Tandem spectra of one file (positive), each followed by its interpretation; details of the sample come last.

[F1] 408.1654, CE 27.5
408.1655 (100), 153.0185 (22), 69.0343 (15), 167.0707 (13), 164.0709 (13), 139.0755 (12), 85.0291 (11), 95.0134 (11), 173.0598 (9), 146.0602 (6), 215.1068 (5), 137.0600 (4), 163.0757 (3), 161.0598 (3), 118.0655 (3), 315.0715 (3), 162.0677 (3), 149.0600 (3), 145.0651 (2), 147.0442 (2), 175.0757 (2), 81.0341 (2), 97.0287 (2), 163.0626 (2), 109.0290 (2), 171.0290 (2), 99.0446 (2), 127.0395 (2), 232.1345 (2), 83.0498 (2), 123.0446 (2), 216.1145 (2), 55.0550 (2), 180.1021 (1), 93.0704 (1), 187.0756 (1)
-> Best ion formula, uncertain: C20H26NO8+. (p = 0.63).
Peak formulas, by exact mass: 55.0550: C4H7+; 69.0343: C4H5O+; 81.0341: C5H5O+; 83.0498: C5H7O+; 85.0291: C4H5O2+; 93.0704: C7H9+; 95.0134: C5H3O2+; 97.0287: C5H5O2+; 99.0446: C5H7O2+; 109.0290: C6H5O2+; 118.0655: C8H8N+; 123.0446: C7H7O2+; 127.0395: C6H7O3+; 137.0600: C8H9O2+; 139.0755: C8H11O2+; 145.0651: C10H9O+; 146.0602: C9H8NO+; 147.0442: C9H7O2+; 149.0600: C9H9O2+; 153.0185: C7H5O4+; 161.0598: C10H9O2+; 162.0677: C10H10O2+•; 163.0757: C10H11O2+; 164.0709: C9H10NO2+; 167.0707: C9H11O3+; 171.0290: C7H7O5+; 173.0598: C11H9O2+; 175.0757: C11H11O2+; 180.1021: C10H14NO2+; 187.0756: C12H11O2+; 215.1068: C14H15O2+; 232.1345: C14H18NO2+; 408.1655: precursor

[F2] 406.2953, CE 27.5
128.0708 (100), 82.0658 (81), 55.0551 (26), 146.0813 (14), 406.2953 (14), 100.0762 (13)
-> Likely formula C24H39NO4 ([M+H]+, ion C24H40NO4+). Likely class: Carboxylic acids and derivatives. (p = 0.85).
Peak formulas, by exact mass: 55.0551: C4H7+; 82.0658: C5H8N+; 100.0762: C5H10NO+; 128.0708: C6H10NO2+; 146.0813: C6H12NO3+; 406.2953: precursor

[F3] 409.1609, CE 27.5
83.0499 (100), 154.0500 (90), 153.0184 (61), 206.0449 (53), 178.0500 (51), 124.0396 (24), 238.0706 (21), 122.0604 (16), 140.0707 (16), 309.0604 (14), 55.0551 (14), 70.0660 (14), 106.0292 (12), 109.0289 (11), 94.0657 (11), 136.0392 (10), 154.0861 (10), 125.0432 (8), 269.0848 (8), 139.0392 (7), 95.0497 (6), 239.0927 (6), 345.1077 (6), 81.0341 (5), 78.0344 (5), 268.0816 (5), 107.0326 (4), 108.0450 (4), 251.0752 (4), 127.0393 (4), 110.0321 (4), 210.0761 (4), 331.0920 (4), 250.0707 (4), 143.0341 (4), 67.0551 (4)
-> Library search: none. Formula: undetermined. Fragments with one fitting formula: 154.0861 C8H12NO2+, 154.0500 C7H8NO3+, 140.0707 C7H10NO2+, 139.0392 C7H7O3+, 124.0396 C6H6NO2+, 122.0604 C7H8NO+, 109.0289 C6H5O2+, 95.0497 C6H7O+, 94.0657 C6H8N+.

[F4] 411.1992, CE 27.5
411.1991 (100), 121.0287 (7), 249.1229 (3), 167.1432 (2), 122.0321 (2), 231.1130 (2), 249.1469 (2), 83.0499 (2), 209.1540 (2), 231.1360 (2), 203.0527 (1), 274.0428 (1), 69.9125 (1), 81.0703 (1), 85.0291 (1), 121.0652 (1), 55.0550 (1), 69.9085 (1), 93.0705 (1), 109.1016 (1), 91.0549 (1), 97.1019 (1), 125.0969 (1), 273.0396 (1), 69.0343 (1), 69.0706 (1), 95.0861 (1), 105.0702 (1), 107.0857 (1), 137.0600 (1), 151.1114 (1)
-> Best ion formula, uncertain: C19H32NaO8+. (p = 0.59).
Peak formulas, by exact mass: 55.0550: C4H7+; 69.0343: C4H5O+; 69.0706: C5H9+; 81.0703: C6H9+; 83.0499: C5H7O+; 85.0291: C4H5O2+; 91.0549: C7H7+; 93.0705: C7H9+; 95.0861: C7H11+; 97.1019: C7H13+; 105.0702: C8H9+; 107.0857: C8H11+; 109.1016: C8H13+; 121.0287: C7H5O2+; 121.0652: C8H9O+; 125.0969: C8H13O+; 137.0600: C8H9O2+; 151.1114: C10H15O+; 167.1432: C11H19O+; 203.0527: C6H12NaO6+; 209.1540: C13H21O2+; 231.1360: C13H20NaO2+; 249.1469: C13H22NaO3+; 411.1991: precursor

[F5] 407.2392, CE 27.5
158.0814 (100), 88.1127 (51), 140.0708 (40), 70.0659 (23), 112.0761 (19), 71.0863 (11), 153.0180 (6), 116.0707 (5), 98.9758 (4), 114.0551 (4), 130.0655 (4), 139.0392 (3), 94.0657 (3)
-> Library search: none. Formula: undetermined. Fragments with one fitting formula: 158.0814 C7H12NO3+, 140.0708 C7H10NO2+, 116.0707 C5H10NO2+, 112.0761 C6H10NO+.

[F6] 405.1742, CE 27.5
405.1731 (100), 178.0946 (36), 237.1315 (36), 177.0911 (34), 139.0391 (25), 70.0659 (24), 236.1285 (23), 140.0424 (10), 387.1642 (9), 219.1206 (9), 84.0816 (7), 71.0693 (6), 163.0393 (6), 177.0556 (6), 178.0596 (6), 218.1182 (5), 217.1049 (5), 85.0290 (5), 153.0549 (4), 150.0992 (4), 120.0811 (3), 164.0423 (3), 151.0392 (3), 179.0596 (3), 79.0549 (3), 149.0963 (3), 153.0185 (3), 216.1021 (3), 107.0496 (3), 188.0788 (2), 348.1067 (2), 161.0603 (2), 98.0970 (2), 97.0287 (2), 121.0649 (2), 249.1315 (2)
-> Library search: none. Formula: undetermined. Mass differences fit H2O to 387.1642. Fragments with one fitting formula: 153.0549 C8H9O3+, 149.0963 C10H13O+, 139.0391 C7H7O3+, 121.0649 C8H9O+, 120.0811 C8H10N+, 107.0496 C7H7O+, 98.0970 C6H12N+, 97.0287 C5H5O2+, 85.0290 C4H5O2+.

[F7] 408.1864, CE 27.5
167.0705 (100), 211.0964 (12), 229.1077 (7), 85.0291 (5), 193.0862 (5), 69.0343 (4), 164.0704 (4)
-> Tentatively COc1cc(CC(O)CO)cc(OC)c1OC1OC(CO)C(O)C(O)C1O or a related isomer (C17H26O10, [M+NH4]+). (p = 0.50).
Peak formulas, by exact mass: 85.0291: C4H5O2+; 167.0705: C9H11O3+; 193.0862: C11H13O3+; 211.0964: C11H15O4+; 229.1077: C11H17O5+
Possible structures for C17H26O10 [M+NH4]+ (probability): 0.50 COc1cc(CC(O)CO)cc(OC)c1OC1OC(CO)C(O)C(O)C1O; 0.10 Todatriol glucoside, COc1cc(CC(O)COC2OC(CO)C(O)C(O)C2O)cc(O)c1OC; 0.06 COc1cc(CC(O)COC2OC(CO)C(O)C(O)C2O)cc(OC)c1O; 0.34 none of these

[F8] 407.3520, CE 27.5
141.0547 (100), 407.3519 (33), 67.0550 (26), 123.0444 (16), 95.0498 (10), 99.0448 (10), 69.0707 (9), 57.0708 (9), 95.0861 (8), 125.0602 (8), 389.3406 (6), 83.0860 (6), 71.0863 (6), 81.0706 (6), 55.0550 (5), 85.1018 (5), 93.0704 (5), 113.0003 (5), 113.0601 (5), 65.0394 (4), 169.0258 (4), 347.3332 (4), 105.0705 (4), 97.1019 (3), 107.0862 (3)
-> Likely formula C26H46O3 ([M+H]+, ion C26H47O3+). (p = 0.83).
Peak formulas, by exact mass: 55.0550: C4H7+; 57.0708: C4H9+; 65.0394: C5H5+; 67.0550: C5H7+; 69.0707: C5H9+; 71.0863: C5H11+; 81.0706: C6H9+; 83.0860: C6H11+; 85.1018: C6H13+; 93.0704: C7H9+; 95.0498: C6H7O+; 95.0861: C7H11+; 99.0448: C5H7O2+; 113.0601: C6H9O2+; 123.0444: C7H7O2+; 125.0602: C7H9O2+; 141.0547: C7H9O3+; 407.3519: precursor
Possible structures for C26H46O3 [M+H]+ (probability): 0.11 2-heptadecyl-4-hydroxy-2,3,4,6,7,8-hexahydrochromen-5-one, CCCCCCCCCCCCCCCCCC1CC(O)C2=C(CCCC2=O)O1; 0.07 CC(C)CCCC(C)CCCC(C)CCCC1(C)CCC2=C(CCC(O)C2=O)O1 (in silico); 0.03 3-henicos-1-enyloxane-2,6-dione, CCCCCCCCCCCCCCCCCCCC=CC1CCC(=O)OC1=O; 0.79 none of these

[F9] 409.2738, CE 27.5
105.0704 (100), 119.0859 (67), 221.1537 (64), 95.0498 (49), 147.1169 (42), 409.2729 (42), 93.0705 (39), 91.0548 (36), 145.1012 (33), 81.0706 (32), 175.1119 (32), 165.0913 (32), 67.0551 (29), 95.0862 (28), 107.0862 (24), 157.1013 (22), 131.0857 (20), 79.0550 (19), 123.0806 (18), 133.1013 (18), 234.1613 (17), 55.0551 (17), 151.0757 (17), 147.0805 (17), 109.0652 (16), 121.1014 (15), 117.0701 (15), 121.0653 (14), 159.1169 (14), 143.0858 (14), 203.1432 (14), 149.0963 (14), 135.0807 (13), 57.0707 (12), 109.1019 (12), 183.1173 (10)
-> Likely formula C27H36O3 ([M+H]+, ion C27H37O3+). (p = 0.81).
Peak formulas, by exact mass: 55.0551: C4H7+; 57.0707: C4H9+; 67.0551: C5H7+; 79.0550: C6H7+; 81.0706: C6H9+; 91.0548: C7H7+; 93.0705: C7H9+; 95.0498: C6H7O+; 95.0862: C7H11+; 105.0704: C8H9+; 107.0862: C8H11+; 109.0652: C7H9O+; 109.1019: C8H13+; 117.0701: C9H9+; 119.0859: C9H11+; 121.0653: C8H9O+; 121.1014: C9H13+; 123.0806: C8H11O+; 131.0857: C10H11+; 133.1013: C10H13+; 135.0807: C9H11O+; 143.0858: C11H11+; 145.1012: C11H13+; 147.0805: C10H11O+; 147.1169: C11H15+; 149.0963: C10H13O+; 151.0757: C9H11O2+; 157.1013: C12H13+; 159.1169: C12H15+; 165.0913: C10H13O2+; 175.1119: C12H15O+; 183.1173: C14H15+; 203.1432: C14H19O+; 221.1537: C14H21O2+; 234.1613: C15H22O2+•; 409.2729: precursor
Possible structures for C27H36O3 [M+H]+ (probability): 0.23 Apo-10'-violaxanthal, CC(C=CC=O)=CC=CC=C(C)C=CC=C(C)C=CC12OC1(C)CC(O)CC2(C)C; 0.05 CC(C=CC=O)=CC=CC=C(C)C=CC=C(C)C1C=C2C(C)(C)CC(O)CC2(C)O1 (in silico); 0.03 CC(=O)CCCC(C)(C)C(=O)C=CC(C)=CC=CC(C)=CC=CC=C(C)C=CC=O; 0.69 none of these

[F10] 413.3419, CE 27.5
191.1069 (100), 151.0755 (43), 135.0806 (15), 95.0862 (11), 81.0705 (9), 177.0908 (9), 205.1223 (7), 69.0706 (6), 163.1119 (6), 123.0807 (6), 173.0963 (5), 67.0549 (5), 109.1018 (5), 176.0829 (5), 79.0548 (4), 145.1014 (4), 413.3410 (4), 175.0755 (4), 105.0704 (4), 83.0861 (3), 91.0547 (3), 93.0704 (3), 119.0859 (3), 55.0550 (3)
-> Tentatively CC(C)=CCCC(C)CCCC(C)=CCCC1(C)CCc2cc(O)c(C)c(C)c2O1 or a related isomer (C28H44O2, [M+H]+). Likely class: Prenol lipids. (p = 0.52).
Peak formulas, by exact mass: 67.0549: C5H7+; 69.0706: C5H9+; 79.0548: C6H7+; 81.0705: C6H9+; 95.0862: C7H11+; 109.1018: C8H13+; 123.0807: C8H11O+; 135.0806: C9H11O+; 145.1014: C11H13+; 151.0755: C9H11O2+; 163.1119: C11H15O+; 173.0963: C12H13O+; 175.0755: C11H11O2+; 177.0908: C11H13O2+; 191.1069: C12H15O2+; 205.1223: C13H17O2+; 413.3410: precursor
Possible structures for C28H44O2 [M+H]+ (probability): 0.37 CC(C)=CCCC(C)CCCC(C)=CCCC1(C)CCc2cc(O)c(C)c(C)c2O1; 0.20 CC(=CCCC1(C)CCc2c(C)c(O)cc(C)c2O1)CCC=C(C)CCCC(C)C; 0.03 C=CC(C(C)CCC=C(C)CCCC(C)C)C1(C)CCc2c(C)c(O)cc(C)c2O1; 0.40 none of these

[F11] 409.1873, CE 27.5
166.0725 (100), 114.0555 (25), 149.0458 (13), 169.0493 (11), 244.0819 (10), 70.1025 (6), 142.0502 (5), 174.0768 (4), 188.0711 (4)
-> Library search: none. Formula: undetermined. Fragments with one fitting formula: 166.0725 C6H8N5O+, 149.0458 C6H5N4O+, 114.0555 C5H8NO2+.

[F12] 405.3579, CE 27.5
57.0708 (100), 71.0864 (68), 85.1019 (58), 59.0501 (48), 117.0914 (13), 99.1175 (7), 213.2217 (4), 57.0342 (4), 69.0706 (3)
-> Likely formula C23H48O5 ([M+H]+, ion C23H49O5+). (p = 0.77).
Peak formulas, by exact mass: 57.0708: C4H9+; 59.0501: C3H7O+; 71.0864: C5H11+; 85.1019: C6H13+; 99.1175: C7H15+; 117.0914: C6H13O2+

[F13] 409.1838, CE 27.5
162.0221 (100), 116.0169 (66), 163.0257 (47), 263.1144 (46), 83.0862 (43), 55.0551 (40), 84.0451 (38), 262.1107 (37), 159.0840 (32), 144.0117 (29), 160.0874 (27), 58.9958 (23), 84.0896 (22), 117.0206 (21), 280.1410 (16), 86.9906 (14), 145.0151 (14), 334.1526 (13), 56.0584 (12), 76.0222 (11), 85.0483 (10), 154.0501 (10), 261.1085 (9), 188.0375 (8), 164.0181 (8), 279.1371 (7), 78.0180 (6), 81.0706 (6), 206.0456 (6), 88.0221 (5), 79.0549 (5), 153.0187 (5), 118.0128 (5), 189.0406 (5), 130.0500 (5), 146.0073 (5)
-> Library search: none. Formula: undetermined. Mass differences fit C2H5NO2 to 334.1526, C5H7NO3 to 280.1410. Fragments with one fitting formula: 160.0874 C9H10N3+, 154.0501 C7H8NO3+.

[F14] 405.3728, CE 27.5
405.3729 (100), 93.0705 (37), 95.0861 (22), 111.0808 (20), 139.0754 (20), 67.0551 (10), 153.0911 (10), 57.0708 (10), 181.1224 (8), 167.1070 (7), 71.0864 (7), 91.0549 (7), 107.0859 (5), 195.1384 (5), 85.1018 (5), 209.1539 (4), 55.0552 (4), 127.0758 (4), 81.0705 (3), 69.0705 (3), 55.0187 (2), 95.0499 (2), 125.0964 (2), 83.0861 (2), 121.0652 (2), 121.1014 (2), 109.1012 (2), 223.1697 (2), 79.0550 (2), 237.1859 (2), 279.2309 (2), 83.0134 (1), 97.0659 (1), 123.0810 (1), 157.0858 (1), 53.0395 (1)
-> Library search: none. Ranked ion formulas (unconfirmed): C27H49O2+ 0.82. Under C27H49O2+: fragments: 237.1859 C15H25O2+, 223.1697 C14H23O2+, 209.1539 C13H21O2+, 195.1384 C12H19O2+, 181.1224 C11H17O2+, 167.1070 C10H15O2+, 153.0911 C9H13O2+, 139.0754 C8H11O2+, 127.0758 C7H11O2+, 125.0964 C8H13O+, 121.1014 C9H13+, 121.0652 C8H9O+, 111.0808 C7H11O+, 109.1012 C8H13+, 107.0859 C8H11+, 97.0659 C6H9O+, 95.0861 C7H11+, 95.0499 C6H7O+, 93.0705 C7H9+, 91.0549 C7H7+, 85.1018 C6H13+, 83.0861 C6H11+, 83.0134 C4H3O2+, 81.0705 C6H9+, 79.0550 C6H7+, 71.0864 C5H11+, 69.0705 C5H9+, 67.0551 C5H7+, 57.0708 C4H9+, 55.0552 C4H7+, 55.0187 C3H3O+.

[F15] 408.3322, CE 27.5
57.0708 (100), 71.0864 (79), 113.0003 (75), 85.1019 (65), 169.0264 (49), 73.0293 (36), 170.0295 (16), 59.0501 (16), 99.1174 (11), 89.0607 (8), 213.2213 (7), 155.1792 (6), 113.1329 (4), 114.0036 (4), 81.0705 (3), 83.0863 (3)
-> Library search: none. Formula: undetermined. Fragments with one fitting formula: 155.1792 C11H23+, 99.1174 C7H15+.

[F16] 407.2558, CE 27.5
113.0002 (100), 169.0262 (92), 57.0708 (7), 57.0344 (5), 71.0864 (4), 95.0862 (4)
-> Likely formula C20H39O6P ([M+H]+, ion C20H40O6P+). Likely class: Glycerophospholipids. (p = 0.81).
Peak formulas, by exact mass: 57.0344: C3H5O+; 57.0708: C4H9+; 71.0864: C5H11+; 95.0862: C7H11+; 113.0002: CH6O4P+; 169.0262: C4H10O5P+
Possible structures (probability): 0.16 CCCCCCCCCCCCCCCC(=O)OCC1COP(=O)(OC)O1 as [M+H]+ (in silico); 0.09 CCCCCCCCCCCCCCCC(=O)OCC(O)COP(=O)(O)OC as [M+H-H2O]+; 0.75 none of these

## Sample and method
Organism listed for the study: Calliandra haematocephala
MS platform: Q Exactive
Data set: Reference metabolome of Calliandra haematocephala, several tissues, redundant spectra removed
